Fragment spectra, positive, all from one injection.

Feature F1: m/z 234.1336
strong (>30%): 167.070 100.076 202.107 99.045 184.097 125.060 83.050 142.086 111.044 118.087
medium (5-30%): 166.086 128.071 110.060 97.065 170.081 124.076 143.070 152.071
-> [M+H]+ of C10H19NO5; a weak lead is N-(4-hydroxy-2,5-dimethoxy-6-methyloxan-3-yl)acetamide, COC1OC(C)C(OC)C(O)C1NC(C)=O or something close to it. Elutes at 68 s.
Assigned peaks: 202.107 = C9H16NO4+ loss of CH4O | 184.097 = C9H14NO3+ loss of CH6O2 | 170.081 = C8H12NO3+ loss of C2H8O2 | 167.070 = C9H11O3+ loss of CH9NO2 | 166.086 = C9H12NO2+ loss of CH8O3 | 152.071 = C8H10NO2+ loss of C2H10O3 | 143.070 = C7H11O3+ loss of C3H9NO2 | 142.086 = C7H12NO2+ loss of C3H8O3 | 128.071 = C6H10NO2+ | 125.060 = C7H9O2+ | 124.076 = C7H10NO+ | 118.087 = C5H12NO2+ | 111.044 = C6H7O2+ | 110.060 = C6H8NO+ | 100.076 = C5H10NO+ | 99.045 = C5H7O2+ | 97.065 = C6H9O+ | 83.050 = C5H7O+

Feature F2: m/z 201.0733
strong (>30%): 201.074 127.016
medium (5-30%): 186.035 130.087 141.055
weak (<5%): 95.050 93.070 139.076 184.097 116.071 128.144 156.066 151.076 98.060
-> Ion C7H14NaO5+, likely [M+Na]+ of C7H14O5; structure open. Elutes at 69 s.

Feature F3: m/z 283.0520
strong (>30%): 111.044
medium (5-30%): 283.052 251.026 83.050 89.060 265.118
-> Candidate ion formulas, none certain: C17H12ClO2+, score 0.60; C16H12O3P+, score 0.15. Under C17H12ClO2+: fragment formulas: 251.026 C16H8ClO+, 111.044 C6H7O2+, 83.050 C5H7O+. Elutes at 70 s.

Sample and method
Source given for the study: environmental samples
Acquired on: Q Exactive
Preparation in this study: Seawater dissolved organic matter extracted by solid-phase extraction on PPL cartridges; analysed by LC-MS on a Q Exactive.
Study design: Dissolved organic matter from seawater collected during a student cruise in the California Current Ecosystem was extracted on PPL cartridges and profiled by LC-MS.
Material: seawater dissolved organic matter
Extract: solid-phase extraction, PPL cartridge
Setting: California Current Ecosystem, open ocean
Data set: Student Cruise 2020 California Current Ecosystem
Keywords: DOM, Ocean, CCE
